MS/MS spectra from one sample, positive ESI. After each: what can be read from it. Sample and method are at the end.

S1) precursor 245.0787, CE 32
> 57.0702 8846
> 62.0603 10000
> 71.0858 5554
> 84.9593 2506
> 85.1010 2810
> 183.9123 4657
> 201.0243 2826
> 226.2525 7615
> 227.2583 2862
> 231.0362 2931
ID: Low-mass fragments fit 85.1010 C6H13+, 71.0858 C5H11+, 62.0603 C2H8NO+, 57.0702 C4H9+. The spectrum may be mixed. RT = 12.9 min

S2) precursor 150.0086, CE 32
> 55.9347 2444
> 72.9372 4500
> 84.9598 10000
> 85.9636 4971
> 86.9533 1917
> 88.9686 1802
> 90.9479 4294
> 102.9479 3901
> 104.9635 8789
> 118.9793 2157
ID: Reads as inorganic or metal-containing ion. The spectrum may be mixed. RT = 12.9 min

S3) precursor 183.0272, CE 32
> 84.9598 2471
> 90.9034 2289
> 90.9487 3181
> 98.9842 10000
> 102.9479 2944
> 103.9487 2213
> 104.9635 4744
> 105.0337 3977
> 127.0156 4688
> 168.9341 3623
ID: Reads as inorganic or metal-containing ion. The spectrum may be mixed. RT = 12.9 min

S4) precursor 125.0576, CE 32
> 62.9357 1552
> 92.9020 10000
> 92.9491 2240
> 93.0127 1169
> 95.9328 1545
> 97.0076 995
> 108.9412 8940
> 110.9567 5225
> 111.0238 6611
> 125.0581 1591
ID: Not annotated. The spectrum may be mixed. RT = 12.9 min

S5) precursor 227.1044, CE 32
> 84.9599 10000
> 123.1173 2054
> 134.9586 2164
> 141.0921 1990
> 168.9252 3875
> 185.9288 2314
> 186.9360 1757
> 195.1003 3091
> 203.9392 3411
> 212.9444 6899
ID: Low-mass fragments fit 123.1173 C9H15+. The spectrum may be mixed. RT = 12.9 min

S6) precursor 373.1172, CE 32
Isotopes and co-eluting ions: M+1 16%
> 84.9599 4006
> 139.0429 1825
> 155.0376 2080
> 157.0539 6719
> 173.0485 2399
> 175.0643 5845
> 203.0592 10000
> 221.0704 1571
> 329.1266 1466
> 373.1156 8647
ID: Probably not a sample metabolite as such: calcium adduct ion, CaC15H25O8+. RT = 12.9 min

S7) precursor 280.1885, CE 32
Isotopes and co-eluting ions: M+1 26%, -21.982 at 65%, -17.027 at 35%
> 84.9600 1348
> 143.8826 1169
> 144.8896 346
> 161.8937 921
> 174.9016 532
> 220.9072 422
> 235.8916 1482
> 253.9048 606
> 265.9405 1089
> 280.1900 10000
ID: Reads as inorganic or metal-containing ion. RT = 12.9 min

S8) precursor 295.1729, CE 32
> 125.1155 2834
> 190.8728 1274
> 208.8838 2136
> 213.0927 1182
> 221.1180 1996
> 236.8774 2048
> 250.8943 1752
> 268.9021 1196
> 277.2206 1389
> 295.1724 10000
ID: No confident match or formula. The spectrum may be mixed. RT = 12.9 min

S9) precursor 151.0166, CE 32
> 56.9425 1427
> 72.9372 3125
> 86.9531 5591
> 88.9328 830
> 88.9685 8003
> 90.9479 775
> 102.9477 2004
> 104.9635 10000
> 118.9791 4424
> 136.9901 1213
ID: Reads as inorganic or metal-containing ion. The spectrum may be mixed. RT = 12.9 min

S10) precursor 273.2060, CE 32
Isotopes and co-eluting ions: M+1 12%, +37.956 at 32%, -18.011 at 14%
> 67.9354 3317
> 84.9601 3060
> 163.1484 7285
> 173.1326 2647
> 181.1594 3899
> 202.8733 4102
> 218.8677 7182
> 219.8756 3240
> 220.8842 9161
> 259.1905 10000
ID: Ion C15H29O4+, likely [M+H]+ of C15H28O4; structure open. Much of the strong signal is not assigned to this ion. RT = 12.9 min

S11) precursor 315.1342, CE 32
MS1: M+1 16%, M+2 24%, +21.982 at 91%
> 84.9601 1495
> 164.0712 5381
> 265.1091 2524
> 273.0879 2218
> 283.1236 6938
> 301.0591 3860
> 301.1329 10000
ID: Ion formula C17H19N2O4+; adduct and structure open. A better scan would help confirm this. RT = 12.9 min

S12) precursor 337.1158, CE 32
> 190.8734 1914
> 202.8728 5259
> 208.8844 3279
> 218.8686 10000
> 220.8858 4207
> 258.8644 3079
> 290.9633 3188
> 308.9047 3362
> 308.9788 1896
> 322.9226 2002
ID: Ion formula C17H18N2NaO4+; adduct and structure open. Another ion of the same compound would help confirm this. Much of the strong signal is not assigned to this ion. The spectrum may be mixed. RT = 12.9 min

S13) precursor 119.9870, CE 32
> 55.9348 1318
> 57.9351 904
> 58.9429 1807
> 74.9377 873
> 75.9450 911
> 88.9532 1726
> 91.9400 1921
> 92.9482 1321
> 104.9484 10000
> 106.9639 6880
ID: Reads as inorganic or metal-containing ion. The spectrum may be mixed. RT = 12.9 min

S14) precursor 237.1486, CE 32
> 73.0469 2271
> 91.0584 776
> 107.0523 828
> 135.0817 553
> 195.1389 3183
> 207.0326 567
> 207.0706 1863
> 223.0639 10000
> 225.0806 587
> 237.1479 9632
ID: Reads as siloxane background ion. The spectrum may be mixed. RT = 12.9 min

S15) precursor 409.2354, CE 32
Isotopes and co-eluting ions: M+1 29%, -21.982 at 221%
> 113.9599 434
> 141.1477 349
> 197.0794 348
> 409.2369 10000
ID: Tentative composition C24H34NaO4+. RT = 12.9 min

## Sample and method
Organism or sample type: Homo sapiens
Acquired on: Thermo Q Exactive HF-X Orbitrap
Study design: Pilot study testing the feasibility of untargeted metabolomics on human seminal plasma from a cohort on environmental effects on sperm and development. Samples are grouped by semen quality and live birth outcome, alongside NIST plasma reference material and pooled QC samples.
Run type: standard
Material: NIST SRM 1950 blood plasma
Sample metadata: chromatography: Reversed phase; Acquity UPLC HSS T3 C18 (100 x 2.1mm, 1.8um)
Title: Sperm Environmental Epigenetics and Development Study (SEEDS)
